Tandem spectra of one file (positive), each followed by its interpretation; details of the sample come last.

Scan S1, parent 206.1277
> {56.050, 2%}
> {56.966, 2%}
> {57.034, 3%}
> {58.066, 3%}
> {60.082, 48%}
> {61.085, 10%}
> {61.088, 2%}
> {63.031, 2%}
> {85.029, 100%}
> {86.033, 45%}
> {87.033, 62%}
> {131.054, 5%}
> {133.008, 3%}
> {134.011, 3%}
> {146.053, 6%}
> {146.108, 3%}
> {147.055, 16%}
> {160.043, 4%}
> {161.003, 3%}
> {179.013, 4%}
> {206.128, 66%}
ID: Precursor loses C3H9N to 147.055. Formula: undetermined. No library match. RT = 1.2 min

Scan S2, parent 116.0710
> {55.055, 3%}
> {70.066, 100%} C4H8N+ (CH2O2 lost)
> {71.050, 4%}
> {74.938, 3%}
> {85.029, 6%} C4H5O2+ (CH5N lost)
> {88.076, 10%} C4H10NO+ (CO lost)
> {92.949, 2%}
> {93.037, 4%}
> {98.061, 3%}
> {116.071, 30%} C5H10NO2+ (precursor)
ID: Tentatively Proline, O=C(O)C1CCCN1 (C5H9NO2, [M+H]+). RT = 1.5 min.
Possible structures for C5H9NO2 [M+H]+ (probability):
  Proline, O=C(O)C1CCCN1, p=63%
  none of these, p=37%

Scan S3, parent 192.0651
> {64.944, 3%}
> {71.013, 3%}
> {94.065, 39%} C6H8N+ (C4H2O3 lost)
> {99.008, 23%} C4H3O3+ (C6H7N lost)
> {100.076, 3%}
> {104.050, 13%} C7H6N+ (C3H4O3 lost)
> {118.065, 5%} C8H8N+ (C2H2O3 lost)
> {120.044, 3%}
> {132.044, 19%} C8H6NO+ (C2H4O2 lost)
> {146.060, 100%} C9H8NO+ (CH2O2 lost)
> {150.055, 23%} C8H8NO2+ (C2H2O lost)
> {174.054, 30%}
> {176.814, 3%}
> {192.065, 17%} C10H10NO3+ (precursor)
ID: Ion C10H10NO3+, likely [M+H]+ of C10H9NO3; structure open. RT = 3.3 min

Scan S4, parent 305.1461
> {56.050, 5%} C3H6N+
> {56.966, 3%}
> {70.066, 100%} C4H8N+
> {84.045, 60%} C4H6NO+
> {96.045, 4%}
> {97.077, 3%}
> {113.071, 48%} C5H9N2O+
> {114.055, 12%} C5H8NO2+
> {115.080, 3%}
> {115.087, 20%} C5H11N2O+
> {116.071, 8%} C5H10NO2+
> {130.050, 14%} C5H8NO3+ from *C(=O)CCC(N)C(=O)O
> {133.097, 5%} C5H13N2O2+
> {159.077, 57%} C6H11N2O3+ from *C(CCCNC(N)=O)C(=O)O
> {176.103, 29%} C6H14N3O3+ from *NC(CCCNC(N)=O)C(=O)O
> {179.082, 3%}
> {225.087, 9%} C10H13N2O4+ (CH8N2O2 lost)
> {262.140, 4%}
> {271.092, 5%}
> {287.135, 3%}
> {288.119, 25%}
> {305.146, 34%} C11H21N4O6+ (precursor)
ID: Likely gamma-glutamylcitrulline, NC(=O)NCCCC(NC(=O)CCC(N)C(=O)O)C(=O)O (C11H20N4O6, [M+H]+). Class: Carboxylic acids and derivatives. RT = 1.0 min.
Possible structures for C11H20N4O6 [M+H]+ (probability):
  gamma-glutamylcitrulline, NC(=O)NCCCC(NC(=O)CCC(N)C(=O)O)C(=O)O, p=77%
  none of these, p=23%

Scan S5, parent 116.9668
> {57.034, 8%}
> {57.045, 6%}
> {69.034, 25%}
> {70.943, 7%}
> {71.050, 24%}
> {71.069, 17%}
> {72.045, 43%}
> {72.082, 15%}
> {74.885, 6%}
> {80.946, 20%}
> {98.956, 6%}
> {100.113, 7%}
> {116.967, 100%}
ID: Precursor loses H2O to 98.956, 2 H2O to 80.946. Formula: undetermined. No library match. RT = 0.4 min

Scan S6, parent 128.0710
> {55.019, 5%} C3H3O+ (C3H7NO lost)
> {55.055, 33%} C4H7+ (C2H3NO2 lost)
> {56.009, 5%}
> {57.046, 13%}
> {68.998, 100%} C3HO2+ (C3H9N lost)
> {72.045, 10%} C3H6NO+ (C3H4O lost)
> {82.037, 5%}
> {82.066, 95%} C5H8N+ (CH2O2 lost)
> {83.086, 9%}
> {99.032, 4%}
> {100.076, 14%} C5H10NO+ (CO lost)
> {110.060, 12%} C6H8NO+ (H2O lost)
> {128.071, 84%} C6H10NO2+ (precursor)
ID: Ion C6H10NO2+, likely [M+H]+ of C6H9NO2; structure open. RT = 1.3 min

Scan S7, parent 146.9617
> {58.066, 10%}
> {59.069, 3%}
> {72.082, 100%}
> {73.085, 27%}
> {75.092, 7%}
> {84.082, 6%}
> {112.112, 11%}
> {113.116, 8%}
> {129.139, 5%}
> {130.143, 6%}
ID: Formula: undetermined. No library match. RT = 0.7 min

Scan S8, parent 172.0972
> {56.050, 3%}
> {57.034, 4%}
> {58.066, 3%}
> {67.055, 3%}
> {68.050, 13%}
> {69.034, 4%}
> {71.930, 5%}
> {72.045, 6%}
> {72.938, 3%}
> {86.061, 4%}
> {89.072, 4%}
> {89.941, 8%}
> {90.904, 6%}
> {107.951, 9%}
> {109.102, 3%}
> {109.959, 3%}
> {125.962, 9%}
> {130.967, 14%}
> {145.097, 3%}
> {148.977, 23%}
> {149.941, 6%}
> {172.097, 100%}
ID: Formula: undetermined. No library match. RT = 2.3 min

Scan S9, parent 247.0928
> {55.019, 6%} C3H3O+
> {56.050, 16%} C3H6N+
> {57.034, 6%} C3H5O+
> {60.045, 10%} C2H6NO+
> {69.034, 5%} C4H5O+
> {70.066, 6%} C4H8N+
> {73.029, 6%} C3H5O2+
> {74.061, 22%} C3H8NO+
> {84.045, 5%} C4H6NO+
> {85.029, 4%} C4H5O2+
> {86.061, 29%} C4H8NO+
> {88.040, 14%} C3H6NO2+
> {97.029, 16%} C5H5O2+
> {102.056, 24%} C4H8NO2+
> {114.056, 23%} C5H8NO2+
> {115.051, 42%} C4H7N2O2+
> {116.071, 13%} C5H10NO2+
> {126.055, 4%}
> {132.066, 81%} C5H10NO3+
> {160.061, 100%} C6H10NO4+ (C3H5NO2 lost)
> {188.080, 7%}
> {247.093, 27%} C9H15N2O6+ (precursor)
ID: Tentatively 5,6-Dihydrouridine, O=C1CCN(C2OC(CO)C(O)C2O)C(=O)N1 (C9H14N2O6, [M+H]+). RT = 1.2 min.
Possible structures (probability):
  5,6-Dihydrouridine, O=C1CCN(C2OC(CO)C(O)C2O)C(=O)N1 as [M+H]+, p=67%
  NC(=O)CC(NC1OC(CO)C(O)C1O)C(=O)O as [M+H-H2O]+, p=3%
  none of these, p=30%

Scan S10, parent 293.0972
> {56.050, 10%} C3H6N+
> {60.045, 8%} C2H6NO+
> {74.061, 17%} C3H8NO+
> {86.060, 22%} C4H8NO+
> {88.040, 12%} C3H6NO2+
> {102.055, 9%} C4H8NO2+
> {114.055, 15%} C5H8NO2+
> {132.065, 73%} C5H10NO3+
> {160.060, 100%}
> {247.091, 3%}
> {293.097, 36%} C10H17N2O8+ (precursor)
ID: C10H16N2O8, seen as [M+H]+; assigned to EDTA, O=C(O)CN(CCN(CC(=O)O)CC(=O)O)CC(=O)O. Class: Carboxylic acids and derivatives. RT = 2.7 min.
Possible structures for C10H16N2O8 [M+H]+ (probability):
  EDTA, O=C(O)CN(CCN(CC(=O)O)CC(=O)O)CC(=O)O, p=94%
  none of these, p=6%

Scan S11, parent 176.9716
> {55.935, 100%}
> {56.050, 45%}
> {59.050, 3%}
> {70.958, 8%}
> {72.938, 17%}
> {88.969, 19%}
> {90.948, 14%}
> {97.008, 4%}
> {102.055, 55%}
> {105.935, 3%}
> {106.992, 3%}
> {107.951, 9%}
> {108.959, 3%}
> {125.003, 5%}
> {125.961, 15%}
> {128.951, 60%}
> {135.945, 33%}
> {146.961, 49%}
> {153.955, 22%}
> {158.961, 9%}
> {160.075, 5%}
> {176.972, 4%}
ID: Reads as iron adduct ion (FeC3H7NO4+). A better scan would help confirm this. RT = 2.9 min

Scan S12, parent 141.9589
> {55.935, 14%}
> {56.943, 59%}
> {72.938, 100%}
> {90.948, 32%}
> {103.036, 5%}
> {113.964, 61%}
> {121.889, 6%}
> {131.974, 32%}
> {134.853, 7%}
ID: Likely inorganic or metal-containing ion. RT = 1.7 min

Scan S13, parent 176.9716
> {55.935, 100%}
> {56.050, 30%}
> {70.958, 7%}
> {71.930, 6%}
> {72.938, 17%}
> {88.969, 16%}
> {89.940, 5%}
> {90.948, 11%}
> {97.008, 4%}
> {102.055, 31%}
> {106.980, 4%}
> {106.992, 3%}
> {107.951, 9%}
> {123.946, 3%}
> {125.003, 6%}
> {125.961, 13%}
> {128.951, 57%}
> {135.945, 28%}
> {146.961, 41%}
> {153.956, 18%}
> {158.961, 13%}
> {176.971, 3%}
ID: Likely inorganic or metal-containing ion. RT = 3.3 min

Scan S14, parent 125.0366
> {55.055, 10%}
> {79.055, 8%}
> {80.050, 9%}
> {97.029, 5%}
> {108.045, 8%}
> {111.021, 100%} C2H8O3P+ (CH2 lost)
> {125.036, 59%} C3H10O3P+ (precursor)
ID: Tentatively Dimethyl methylphosphonate, COP(C)(=O)OC (C3H9O3P, [M+H]+). RT = 4.2 min.
Possible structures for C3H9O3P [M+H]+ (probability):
  Dimethyl methylphosphonate, COP(C)(=O)OC, p=58%
  none of these, p=42%

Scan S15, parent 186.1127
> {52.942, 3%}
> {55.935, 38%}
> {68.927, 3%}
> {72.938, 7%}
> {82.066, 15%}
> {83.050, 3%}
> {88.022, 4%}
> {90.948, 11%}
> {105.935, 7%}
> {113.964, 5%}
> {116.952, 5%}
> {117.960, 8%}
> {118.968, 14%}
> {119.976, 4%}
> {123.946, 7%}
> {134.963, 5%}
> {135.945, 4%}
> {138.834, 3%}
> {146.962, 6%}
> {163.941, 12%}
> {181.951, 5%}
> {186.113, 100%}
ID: Best ion formula, uncertain: C9H16NO3+. Another ion of the same compound would help confirm this. RT = 4.2 min

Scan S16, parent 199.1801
> {55.055, 12%} C4H7+
> {55.935, 33%}
> {57.071, 7%} C4H9+
> {67.055, 5%} C5H7+
> {69.070, 12%} C5H9+
> {70.066, 5%} C4H8N+
> {72.045, 10%} C3H6NO+
> {74.097, 100%} C4H12N+
> {83.086, 10%} C6H11+
> {88.969, 5%}
> {95.086, 6%} C7H11+
> {97.008, 6%}
> {100.076, 22%} C5H10NO+ (C6H13N lost)
> {106.992, 9%}
> {125.002, 20%}
> {128.951, 24%}
> {135.945, 7%}
> {146.961, 16%}
> {153.955, 5%}
> {158.002, 9%}
> {158.961, 8%}
> {199.181, 25%} C11H23N2O+ (precursor)
ID: Best ion formula, uncertain: C11H23N2O+. RT = 3.7 min.
Possible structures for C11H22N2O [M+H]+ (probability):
  3-cyclohexyl-1,1-diethylurea, CCN(CC)C(=O)NC1CCCCC1, p=35%
  none of these, p=65%

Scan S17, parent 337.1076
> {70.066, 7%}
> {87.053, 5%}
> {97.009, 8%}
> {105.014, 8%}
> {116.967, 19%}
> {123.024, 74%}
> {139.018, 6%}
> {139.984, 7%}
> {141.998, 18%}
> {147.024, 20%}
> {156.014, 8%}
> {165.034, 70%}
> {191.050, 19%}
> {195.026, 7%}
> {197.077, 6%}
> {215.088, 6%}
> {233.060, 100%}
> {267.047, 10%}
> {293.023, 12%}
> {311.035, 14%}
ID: Precursor loses C6H10O4 to 191.050. Formula: undetermined. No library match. RT = 1.7 min

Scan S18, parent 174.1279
> {57.034, 4%}
> {57.071, 3%} C4H9+
> {91.055, 4%} C7H7+ (C5H9N lost)
> {106.066, 3%} C7H8N+ (C5H8 lost)
> {108.863, 3%}
> {111.044, 3%}
> {118.065, 13%} C8H8N+ (C4H8 lost)
> {119.955, 3%}
> {131.073, 3%} C9H9N+•
> {132.081, 28%} C9H10N+ (C3H6 lost)
> {133.008, 5%}
> {145.088, 4%} C10H11N+•
> {146.060, 9%}
> {151.938, 4%}
> {158.097, 3%} C11H12N+ (CH4 lost)
> {174.128, 100%} C12H16N+ (precursor)
ID: Likely 2,2,4-Trimethyl-1,2-dihydroquinoline, CC1=CC(C)(C)Nc2ccccc21 or a close isomer (C12H15N, [M+H]+). RT = 4.3 min.
Possible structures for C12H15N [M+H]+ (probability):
  2,2,4-Trimethyl-1,2-dihydroquinoline, CC1=CC(C)(C)Nc2ccccc21, p=36%
  none of these, p=64%

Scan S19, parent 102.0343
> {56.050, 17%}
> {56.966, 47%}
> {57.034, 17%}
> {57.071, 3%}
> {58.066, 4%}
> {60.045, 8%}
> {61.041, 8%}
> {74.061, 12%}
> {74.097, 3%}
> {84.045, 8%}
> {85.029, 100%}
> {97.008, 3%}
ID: Formula: undetermined. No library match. RT = 4.3 min

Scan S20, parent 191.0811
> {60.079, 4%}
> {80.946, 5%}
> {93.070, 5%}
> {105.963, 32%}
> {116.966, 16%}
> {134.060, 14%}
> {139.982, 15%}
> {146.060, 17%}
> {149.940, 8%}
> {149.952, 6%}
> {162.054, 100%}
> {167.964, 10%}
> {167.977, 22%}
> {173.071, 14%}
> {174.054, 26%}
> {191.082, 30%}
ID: Ion formula C10H11N2O2+; adduct and structure open. A better scan would help confirm this. RT = 3.7 min

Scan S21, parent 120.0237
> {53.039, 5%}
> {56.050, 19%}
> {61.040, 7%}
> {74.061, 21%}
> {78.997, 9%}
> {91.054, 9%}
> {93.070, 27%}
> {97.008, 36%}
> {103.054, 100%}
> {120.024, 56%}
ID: Formula: undetermined. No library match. RT = 3.5 min

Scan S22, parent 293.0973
> {56.050, 12%} C3H6N+
> {60.045, 11%} C2H6NO+
> {74.061, 18%} C3H8NO+
> {86.060, 21%} C4H8NO+
> {88.040, 13%} C3H6NO2+
> {102.055, 9%} C4H8NO2+
> {114.055, 15%} C5H8NO2+
> {132.065, 82%} C5H10NO3+
> {160.060, 100%}
> {247.092, 3%}
> {293.097, 35%} C10H17N2O8+ (precursor)
ID: C10H16N2O8, seen as [M+H]+; assigned to EDTA, O=C(O)CN(CCN(CC(=O)O)CC(=O)O)CC(=O)O. Class: Carboxylic acids and derivatives. RT = 3.1 min.
Possible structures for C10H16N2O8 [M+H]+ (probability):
  EDTA, O=C(O)CN(CCN(CC(=O)O)CC(=O)O)CC(=O)O, p=94%
  none of these, p=6%

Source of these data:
Species: Mus musculus
MS platform: Q Exactive
Preparation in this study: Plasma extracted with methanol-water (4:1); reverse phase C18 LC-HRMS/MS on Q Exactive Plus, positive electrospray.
Method: C18 positive, Q Exactive Plus
Health: healthy
Material: blood plasma
Extract: methanol-water (4:1)
Strain: C57Bl/6j
Treatment: antibiotics
Project: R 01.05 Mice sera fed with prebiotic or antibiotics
